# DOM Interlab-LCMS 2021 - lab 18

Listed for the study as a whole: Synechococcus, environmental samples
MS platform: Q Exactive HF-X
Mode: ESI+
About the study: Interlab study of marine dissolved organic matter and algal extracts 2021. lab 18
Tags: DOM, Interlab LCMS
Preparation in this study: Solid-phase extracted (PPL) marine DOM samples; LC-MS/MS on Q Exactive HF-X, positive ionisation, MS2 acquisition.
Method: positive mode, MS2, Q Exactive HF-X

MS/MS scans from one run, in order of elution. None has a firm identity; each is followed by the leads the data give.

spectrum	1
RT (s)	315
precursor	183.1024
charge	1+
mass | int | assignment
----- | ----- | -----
95.0497 | 28 | C6H7O+
109.0652 | 33 | C7H9O+
113.9640 | 49 | 
123.0807 | 100 | C8H11O+
137.0962 | 29 | C9H13O+
151.0391 | 43 | 
151.0755 | 28 | C9H11O2+
165.0912 | 67 | C10H13O2+
181.1701 | 30 | 
183.1019 | 62 | C10H15O3+ (precursor)
END
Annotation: Likely formula C10H14O3 ([M+H]+, ion C10H15O3+).

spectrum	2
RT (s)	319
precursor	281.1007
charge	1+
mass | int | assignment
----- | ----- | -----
149.0235 | 14 | C8H5O3+
159.0807 | 6 | C11H11O+
175.0756 | 7 | C11H11O2+
177.0911 | 7 | C11H13O2+
191.1068 | 6 | 
205.0862 | 7 | C12H13O3+
219.1018 | 7 | 
250.1333 | 7 | 
279.1217 | 9 | 
281.0992 | 100 | C12H18NaO6+ (precursor)
END
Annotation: Tentative composition C12H18NaO6+.

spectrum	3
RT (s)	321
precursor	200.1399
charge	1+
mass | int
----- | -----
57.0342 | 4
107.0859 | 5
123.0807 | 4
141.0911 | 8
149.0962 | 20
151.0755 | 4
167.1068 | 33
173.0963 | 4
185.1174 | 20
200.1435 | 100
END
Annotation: Fragments with one fitting formula: 107.0859 C8H11+, 57.0342 C3H5O+.

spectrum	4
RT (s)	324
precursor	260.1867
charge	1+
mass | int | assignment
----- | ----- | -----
114.0665 | 17 | 
133.1013 | 16 | C10H13+
154.1228 | 18 | C9H16NO+
168.1384 | 20 | C10H18NO+
173.0963 | 15 | 
186.1490 | 100 | C10H20NO2+
199.1119 | 14 | 
201.0912 | 21 | 
215.1069 | 17 | 
260.1856 | 74 | C13H26NO4+ (precursor)
END
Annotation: Tentative composition C13H26NO4+.

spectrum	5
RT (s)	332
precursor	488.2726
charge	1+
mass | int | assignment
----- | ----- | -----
59.0499 | 13 | C3H7O+
89.0604 | 4 | C4H9O2+
117.0549 | 100 | C5H9O3+
118.0584 | 3 | 
133.0859 | 3 | 
137.0597 | 3 | 
161.0808 | 13 | C7H13O4+
177.0547 | 2 | 
443.1736 | 3 | 
488.2689 | 10 | C20H42NO12+ (precursor)
END
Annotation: Likely formula C20H38O12 ([M+NH4]+, ion C20H42NO12+).
Ranked candidates for C20H38O12 [M+NH4]+: COC(=O)COCCOCCOCCOCCOCCOCCOCCOCC(=O)OC (46%); O=C(O)CCOCCOCCOCCOCCOCCOCCOCCOCCC(=O)O (8%); not listed (46%)

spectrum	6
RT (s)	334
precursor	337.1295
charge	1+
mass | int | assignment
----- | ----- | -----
173.0961 | 25 | C12H13O+
215.1068 | 23 | C14H15O2+
217.0862 | 23 | C13H13O3+
231.1018 | 28 | C14H15O3+
259.0964 | 25 | C15H15O4+
275.1274 | 27 | C16H19O4+
277.1067 | 25 | C15H17O5+
291.1223 | 26 | C16H19O5+
335.1487 | 28 | 
337.1266 | 100 | C17H21O7+ (precursor)
END
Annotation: Likely formula C17H20O7 ([M+H]+, ion C17H21O7+).

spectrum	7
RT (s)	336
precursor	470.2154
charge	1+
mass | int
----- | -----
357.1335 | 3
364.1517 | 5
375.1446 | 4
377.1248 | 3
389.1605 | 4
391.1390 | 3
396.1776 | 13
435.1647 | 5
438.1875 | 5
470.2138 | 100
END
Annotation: Neutral losses: CH4O to 438.1875. Candidate ion formulas, none certain: C21H32N3O9+ (82% of fragment height).

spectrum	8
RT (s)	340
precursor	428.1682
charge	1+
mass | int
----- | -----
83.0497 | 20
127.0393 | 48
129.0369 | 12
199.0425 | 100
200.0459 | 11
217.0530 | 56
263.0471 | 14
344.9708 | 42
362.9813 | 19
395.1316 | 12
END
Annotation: Fragments with one fitting formula: 83.0497 C5H7O+.

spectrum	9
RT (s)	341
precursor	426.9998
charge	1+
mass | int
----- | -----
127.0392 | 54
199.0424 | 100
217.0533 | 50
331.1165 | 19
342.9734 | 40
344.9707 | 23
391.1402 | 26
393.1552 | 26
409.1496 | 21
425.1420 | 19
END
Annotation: Unknown.

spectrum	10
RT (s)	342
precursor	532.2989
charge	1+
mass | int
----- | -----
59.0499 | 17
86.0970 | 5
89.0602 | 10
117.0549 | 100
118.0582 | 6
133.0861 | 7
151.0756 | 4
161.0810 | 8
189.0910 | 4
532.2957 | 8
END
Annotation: Candidate ion formulas, none certain: C22H46NO13+ (95% of fragment height). If C22H46NO13+: assigned ions: 189.0910 C12H13O2+, 161.0810 C7H13O4+, 151.0756 C9H11O2+, 133.0861 C6H13O3+, 117.0549 C5H9O3+, 89.0602 C4H9O2+, 59.0499 C3H7O+.

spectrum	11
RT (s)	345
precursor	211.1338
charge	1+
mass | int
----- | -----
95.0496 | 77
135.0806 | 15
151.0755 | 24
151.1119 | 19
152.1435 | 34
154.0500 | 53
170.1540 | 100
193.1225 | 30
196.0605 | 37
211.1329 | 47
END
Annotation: Likely formula C12H18O3 ([M+H]+, ion C12H19O3+).

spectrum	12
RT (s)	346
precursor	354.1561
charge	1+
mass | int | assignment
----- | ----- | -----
215.1069 | 32 | C14H15O2+
217.0864 | 33 | C13H13O3+
248.0915 | 83 | C13H14NO4+
275.1276 | 37 | C16H19O4+
280.1181 | 100 | C14H18NO5+
322.1286 | 43 | C16H20NO6+
335.1473 | 37 | 
337.1255 | 38 | 
352.2482 | 32 | 
354.1549 | 67 | C17H24NO7+ (precursor)
END
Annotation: Tentative composition C17H24NO7+.

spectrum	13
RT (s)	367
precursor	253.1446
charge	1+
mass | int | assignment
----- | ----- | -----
95.0497 | 30 | C6H7O+
113.0600 | 37 | C6H9O2+
191.1068 | 23 | C12H15O2+
193.0862 | 33 | C11H13O3+
198.0398 | 100 | 
207.1381 | 41 | C13H19O2+
235.1329 | 65 | C14H19O3+
240.0503 | 40 | 
251.1275 | 26 | 
253.1432 | 68 | C14H21O4+ (precursor)
END
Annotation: Likely formula C14H20O4 ([M+H]+, ion C14H21O4+).

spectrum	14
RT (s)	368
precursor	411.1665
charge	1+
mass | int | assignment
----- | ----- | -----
315.1227 | 32 | C18H19O5+
317.1376 | 28 | C18H21O5+
331.1536 | 31 | C19H23O5+
333.1328 | 34 | C18H21O6+
361.1263 | 28 | 
375.1436 | 38 | C20H23O7+
377.1584 | 42 | 
393.1543 | 57 | C20H25O8+
395.1707 | 35 | 
409.2339 | 100 | 
END
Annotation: Likely formula C20H26O9 ([M+H]+, ion C20H27O9+).

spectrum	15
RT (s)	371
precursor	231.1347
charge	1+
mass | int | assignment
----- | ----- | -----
105.0702 | 10 | C8H9+
123.0806 | 31 | C8H11O+
139.0753 | 18 | C8H11O2+
151.0754 | 100 | C9H11O2+
152.0786 | 9 | 
155.1066 | 11 | C9H15O2+
167.0703 | 47 | C9H11O3+
168.0736 | 13 | 
173.0961 | 13 | 
183.1017 | 15 | 
END
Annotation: Tentative composition C10H19N2O4+.
